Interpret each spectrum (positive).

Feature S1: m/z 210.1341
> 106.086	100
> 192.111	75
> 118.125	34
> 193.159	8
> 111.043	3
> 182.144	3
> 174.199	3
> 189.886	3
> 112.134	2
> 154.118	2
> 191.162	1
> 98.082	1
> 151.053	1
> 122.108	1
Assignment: Tentative composition C8H20NO5+. This scan alone may not settle the call. Much of the strong signal is not assigned to this ion. RT 3.4 min.

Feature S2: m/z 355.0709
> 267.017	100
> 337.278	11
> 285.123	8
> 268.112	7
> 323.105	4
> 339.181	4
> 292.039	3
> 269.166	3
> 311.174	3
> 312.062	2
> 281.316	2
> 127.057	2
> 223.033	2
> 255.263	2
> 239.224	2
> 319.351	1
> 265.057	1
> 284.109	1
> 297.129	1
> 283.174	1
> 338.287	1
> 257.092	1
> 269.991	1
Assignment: Likely siloxane background ion. This scan alone may not settle the call. (p = 0.90). RT 3.6 min.

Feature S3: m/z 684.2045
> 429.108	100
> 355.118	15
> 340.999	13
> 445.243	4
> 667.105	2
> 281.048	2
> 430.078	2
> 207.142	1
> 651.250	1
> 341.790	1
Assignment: Likely siloxane background ion. This scan alone may not settle the call. (p = 0.93). RT 3.6 min.

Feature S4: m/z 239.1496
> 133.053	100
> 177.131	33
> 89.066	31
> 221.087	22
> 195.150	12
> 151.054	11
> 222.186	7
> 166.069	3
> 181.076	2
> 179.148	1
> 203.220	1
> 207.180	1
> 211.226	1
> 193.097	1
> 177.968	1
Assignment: Tentative composition C10H23O6+. This scan alone may not settle the call. Much of the strong signal is not assigned to this ion. RT 3.8 min.

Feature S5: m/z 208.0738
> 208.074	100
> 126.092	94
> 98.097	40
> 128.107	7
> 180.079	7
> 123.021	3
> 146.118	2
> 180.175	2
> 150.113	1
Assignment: Ranked ion formulas (unconfirmed): C7H15NO4P+ (score 0.32, explains 86%). Fragments with one fitting formula: 126.092 C7H12NO+, 98.097 C6H12N+. RT 3.8 min.

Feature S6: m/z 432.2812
> 133.086	100 [C6H13O3+]
> 177.112	27 [C8H17O4+]
> 100.112	12
> 415.254	12 [C18H39O10+ (loss of NH3)]
> 98.984	6
> 221.139	4
> 371.230	3
> 131.070	3
> 327.203	2
> 283.177	2
> 175.098	2
> 362.027	2
> 239.151	1
> 265.167	1
> 414.079	1
> 106.898	1
Assignment: [M+NH4]+ of C18H38O10; best candidate, uncertain: Nonaethylene glycol, OCCOCCOCCOCCOCCOCCOCCOCCOCCO. Class: Organooxygen compounds. (p = 0.61). RT 3.8 min.
Possible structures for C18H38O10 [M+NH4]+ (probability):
Nonaethylene glycol, OCCOCCOCCOCCOCCOCCOCCOCCOCCO 61%
something else 39%

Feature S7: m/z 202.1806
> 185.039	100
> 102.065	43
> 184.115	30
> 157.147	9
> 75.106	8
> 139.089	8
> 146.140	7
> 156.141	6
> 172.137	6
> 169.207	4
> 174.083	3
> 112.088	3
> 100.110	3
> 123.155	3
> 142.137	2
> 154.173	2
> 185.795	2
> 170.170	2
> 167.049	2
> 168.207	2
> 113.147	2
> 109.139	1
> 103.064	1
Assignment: Tentative composition C11H24NO2+. Much of the strong signal is not assigned to this ion. RT 3.8 min.

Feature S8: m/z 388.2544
> 133.086	100 [C6H13O3+]
> 100.112	84
> 177.112	21 [C8H17O4+]
> 171.149	6
> 172.153	6
> 256.122	5
> 327.197	3
> 238.840	3
> 99.085	2
> 199.015	2
Assignment: Tentative composition C16H38NO9+. (p = 0.74). RT 3.8 min.

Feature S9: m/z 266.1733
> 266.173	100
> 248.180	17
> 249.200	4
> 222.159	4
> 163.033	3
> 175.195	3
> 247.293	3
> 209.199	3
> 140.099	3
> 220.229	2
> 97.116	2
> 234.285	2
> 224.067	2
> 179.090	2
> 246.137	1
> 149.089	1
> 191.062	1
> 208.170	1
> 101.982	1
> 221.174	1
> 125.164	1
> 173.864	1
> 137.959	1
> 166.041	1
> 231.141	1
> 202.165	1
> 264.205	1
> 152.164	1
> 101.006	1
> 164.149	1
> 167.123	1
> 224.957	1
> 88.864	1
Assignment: Composition C13H25NNaO3+; not identified further. Another ion of the same compound would help confirm this. RT 3.9 min.

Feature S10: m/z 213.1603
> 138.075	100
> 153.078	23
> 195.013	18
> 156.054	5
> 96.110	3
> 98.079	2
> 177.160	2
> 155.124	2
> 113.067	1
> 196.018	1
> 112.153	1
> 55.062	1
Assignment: Tentative composition C11H21N2O2+. This scan alone may not settle the call. Much of the strong signal is not assigned to this ion. RT 3.9 min.

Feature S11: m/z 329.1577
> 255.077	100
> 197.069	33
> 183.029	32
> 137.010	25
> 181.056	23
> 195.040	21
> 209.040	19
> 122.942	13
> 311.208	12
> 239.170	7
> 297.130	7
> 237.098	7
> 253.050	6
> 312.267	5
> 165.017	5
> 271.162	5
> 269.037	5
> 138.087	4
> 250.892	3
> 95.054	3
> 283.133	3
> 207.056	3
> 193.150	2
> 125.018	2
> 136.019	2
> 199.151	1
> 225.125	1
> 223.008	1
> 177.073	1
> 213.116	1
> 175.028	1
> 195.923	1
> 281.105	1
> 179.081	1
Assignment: Tentative composition C14H26NaO7+. This scan alone may not settle the call. Much of the strong signal is not assigned to this ion. RT 4.0 min.

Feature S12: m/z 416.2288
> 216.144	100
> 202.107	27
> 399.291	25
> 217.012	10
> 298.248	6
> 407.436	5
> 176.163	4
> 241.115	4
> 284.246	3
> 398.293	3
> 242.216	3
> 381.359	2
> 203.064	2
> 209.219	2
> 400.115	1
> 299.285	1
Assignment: Composition C20H34NO8+; not identified further. This scan alone may not settle the call. Much of the strong signal is not assigned to this ion. RT 4.1 min.

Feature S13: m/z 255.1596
> 195.138	100 [C12H19O2+ (loss of C2H4O2)]
> 181.084	19
> 255.158	17 [C14H23O4+ (precursor)]
> 123.042	6
> 193.159	6 [C13H21O+ (loss of CH2O3)]
> 109.101	5 [C8H13+]
> 151.149	5 [C11H19+]
> 139.076	4 [C8H11O2+]
> 191.143	4 [C13H19O+ (loss of CH2O2 + H2O)]
> 137.096	4 [C9H13O+]
> 237.149	4
> 149.133	3
> 167.143	3
> 199.097	3
> 175.148	2
> 151.112	2
> 125.096	1
> 140.144	1
> 95.086	1
> 137.058	1
> 135.081	1
Assignment: Likely formula C14H22O4 ([M+H]+, ion C14H23O4+). (p = 0.86). RT 4.1 min.

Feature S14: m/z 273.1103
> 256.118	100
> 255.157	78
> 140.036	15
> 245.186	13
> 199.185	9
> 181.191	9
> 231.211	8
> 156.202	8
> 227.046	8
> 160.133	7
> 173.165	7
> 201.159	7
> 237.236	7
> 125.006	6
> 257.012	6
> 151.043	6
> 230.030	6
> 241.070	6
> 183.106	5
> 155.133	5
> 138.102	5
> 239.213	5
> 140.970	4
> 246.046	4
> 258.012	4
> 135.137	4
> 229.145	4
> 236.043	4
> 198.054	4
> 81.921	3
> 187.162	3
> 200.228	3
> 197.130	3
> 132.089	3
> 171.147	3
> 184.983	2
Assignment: Tentative composition C14H18NaO4+. Another ion of the same compound would help confirm this. Much of the strong signal is not assigned to this ion. RT 4.1 min.

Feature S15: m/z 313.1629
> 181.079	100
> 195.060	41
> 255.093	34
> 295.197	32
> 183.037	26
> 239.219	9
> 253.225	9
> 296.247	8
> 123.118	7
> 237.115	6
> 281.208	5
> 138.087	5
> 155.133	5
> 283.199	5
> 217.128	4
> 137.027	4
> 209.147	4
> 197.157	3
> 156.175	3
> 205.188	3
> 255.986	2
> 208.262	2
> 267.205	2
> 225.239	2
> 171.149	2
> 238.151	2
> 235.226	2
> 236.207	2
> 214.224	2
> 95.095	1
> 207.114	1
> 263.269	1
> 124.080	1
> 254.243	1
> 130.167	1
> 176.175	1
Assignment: Tentative composition C14H26NaO6+. This scan alone may not settle the call. Much of the strong signal is not assigned to this ion. RT 4.2 min.

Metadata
Species: Homo sapiens
MS platform: LTQ Orbitrap Velos
Study design: Lipidomics of primary human airway epithelial cells infected with recombinant icMERS-CoV or mock-treated, sampled over a 0 to 48 h time course. The design compares infected with time-matched mock cells to define the host lipid response.
Sample: method: lipidomics, positive mode, LC-MS/MS, LTQ Orbitrap Velos; time: 48 h; extract: MPLEx chloroform/methanol, lipid phase; material: primary human airway epithelial cells; treatment: icMERS-CoV infection
Study: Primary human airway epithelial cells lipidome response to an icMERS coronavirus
